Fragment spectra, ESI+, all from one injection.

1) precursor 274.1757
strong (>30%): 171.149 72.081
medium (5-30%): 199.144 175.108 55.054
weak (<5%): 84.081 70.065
[M+H]+ of C12H23N3O4; a weak lead is Val-Val-Gly, CC(C)C(N)C(=O)NC(C(=O)NCC(=O)O)C(C)C or something close to it. Estimated probability 0.60. Retention time: 1.1 min.
Peaks:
- 199.144: C10H19N2O2+ (C2H5NO2 lost)
- 175.108: C7H15N2O3+ (C5H9NO lost)
- 171.149: C9H19N2O+
- 84.081: C5H10N+
- 72.081: C4H10N+
- 70.065: C4H8N+
- 55.054: C4H7+
Ranked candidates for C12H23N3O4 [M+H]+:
- Val-Val-Gly, CC(C)C(N)C(=O)NC(C(=O)NCC(=O)O)C(C)C, p=0.60
- something else, p=0.40

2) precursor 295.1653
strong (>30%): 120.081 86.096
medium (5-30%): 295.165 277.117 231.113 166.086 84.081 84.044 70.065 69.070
[M+H]+ of C15H22N2O4; a weak lead is H-Leu-Tyr-OH, CC(C)CC(N)C(=O)NC(Cc1ccc(O)cc1)C(=O)O or something close to it. Likely class: Carboxylic acids and derivatives. Estimated probability 0.54. Retention time: 3.0 min.
Peaks:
- 295.165: precursor
- 231.113: C13H15N2O2+ (C2H8O2 lost)
- 166.086: C9H12NO2+
- 120.081: C8H10N+
- 86.096: C5H12N+
- 84.081: C5H10N+
- 84.044: C4H6NO+
- 70.065: C4H8N+
- 69.070: C5H9+
Ranked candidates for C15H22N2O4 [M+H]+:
- H-Leu-Tyr-OH, CC(C)CC(N)C(=O)NC(Cc1ccc(O)cc1)C(=O)O, p=0.54
- Ile-Tyr, CCC(C)C(N)C(=O)NC(Cc1ccc(O)cc1)C(=O)O, p=0.11
- something else, p=0.35

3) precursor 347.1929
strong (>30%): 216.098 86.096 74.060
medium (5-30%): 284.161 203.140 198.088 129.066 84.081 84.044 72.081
[M+H]+ of C14H26N4O6; a weak lead is Thr-Asn-Ile, CCC(C)C(NC(=O)C(CC(N)=O)NC(=O)C(N)C(C)O)C(=O)O or something close to it. Estimated probability 0.52. Retention time: 3.0 min.
Peaks:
- 284.161: C13H22N3O4+ (CH5NO2 lost)
- 216.098: C8H14N3O4+
- 203.140: C9H19N2O3+
- 198.088: C8H12N3O3+
- 129.066: C5H9N2O2+
- 86.096: C5H12N+
- 84.081: C5H10N+
- 84.044: C4H6NO+
- 74.060: C3H8NO+
- 72.081: C4H10N+
Ranked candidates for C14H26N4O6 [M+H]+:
- Thr-Asn-Ile, CCC(C)C(NC(=O)C(CC(N)=O)NC(=O)C(N)C(C)O)C(=O)O, p=0.39
- Thr-Asn-Leu, CC(C)CC(NC(=O)C(CC(N)=O)NC(=O)C(N)C(C)O)C(=O)O, p=0.09
- something else, p=0.52

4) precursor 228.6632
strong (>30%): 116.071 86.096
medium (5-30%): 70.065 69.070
No formula scored well. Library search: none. Retention time: 3.1 min.

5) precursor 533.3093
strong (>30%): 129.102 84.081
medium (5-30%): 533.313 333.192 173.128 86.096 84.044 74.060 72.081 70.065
Small ions: 173.128 C8H17N2O2+, 129.102 C6H13N2O+, 86.096 C5H12N+, 84.081 C5H10N+, 84.044 C4H6NO+, 74.060 C3H8NO+, 72.081 C4H10N+, 70.065 C4H8N+. Possible markers: 86.096 (leucine or isoleucine immonium), 84.081 (lysine or pipecolate immonium), 70.065 (proline immonium). No formula scored well. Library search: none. Retention time: 3.6 min.

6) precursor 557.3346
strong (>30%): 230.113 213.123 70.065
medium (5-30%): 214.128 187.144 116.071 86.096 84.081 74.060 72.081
Small ions: 116.071 C5H10NO2+, 86.096 C5H12N+, 84.081 C5H10N+, 74.060 C3H8NO+, 72.081 C4H10N+, 70.065 C4H8N+. Possible markers: 86.096 (leucine or isoleucine immonium), 70.065 (proline immonium). No formula scored well. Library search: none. Retention time: 3.8 min.

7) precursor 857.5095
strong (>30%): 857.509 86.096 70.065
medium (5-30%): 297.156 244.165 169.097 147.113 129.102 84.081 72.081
Best ion formula, uncertain: C38H69N10O12+. This ion alone may not settle the call. Estimated probability 0.50. Retention time: 3.9 min.
Peaks:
- 857.509: precursor
- 244.165: C11H22N3O3+
- 169.097: C8H13N2O2+
- 147.113: C6H15N2O2+
- 129.102: C6H13N2O+
- 86.096: C5H12N+
- 84.081: C5H10N+
- 72.081: C4H10N+
- 70.065: C4H8N+

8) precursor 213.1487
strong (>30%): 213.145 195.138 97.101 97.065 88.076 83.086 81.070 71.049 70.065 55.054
Losses from the precursor: H2O to 195.138. Small ions: 97.101 C7H13+, 97.065 C6H9O+, 83.086 C6H11+, 81.070 C6H9+, 71.049 C4H7O+, 55.054 C4H7+. No formula scored well. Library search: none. Retention time: 4.7 min.

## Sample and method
Organism: Mus musculus
Mass spectrometer: Q Exactive
Sample metadata: extract: 70% methanol; genotype: heterozygous Baat knockout; material: feces
Study: BAAT knockout mouse metabolome
